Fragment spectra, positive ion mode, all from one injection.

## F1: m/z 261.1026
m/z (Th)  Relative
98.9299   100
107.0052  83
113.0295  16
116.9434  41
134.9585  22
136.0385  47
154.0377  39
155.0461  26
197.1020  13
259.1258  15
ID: Unknown. Retention time: 86 s.

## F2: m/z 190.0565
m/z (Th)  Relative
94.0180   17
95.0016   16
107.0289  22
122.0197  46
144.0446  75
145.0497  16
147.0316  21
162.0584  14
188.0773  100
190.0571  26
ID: Unknown. Retention time: 107 s.

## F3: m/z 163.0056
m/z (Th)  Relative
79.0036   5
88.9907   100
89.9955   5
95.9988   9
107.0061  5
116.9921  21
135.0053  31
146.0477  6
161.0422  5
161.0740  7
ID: Reads as metal adduct ion. Retention time: 108 s.

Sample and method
Organism or sample type: Pseudomonas fluorescens
Acquired on: impact HD
Study design: Bacterial strains (Paenibacillus peoriae, Pseudomonas fluorescens and an unknown Paenibacillus) were grown on ground coffee and sampled over a time course of 0 to 7 days. Coffee without inoculum serves as a matrix control.
Time: day 7
Material: ground coffee culture extract
Extract: 50% methanol in water
Dataset: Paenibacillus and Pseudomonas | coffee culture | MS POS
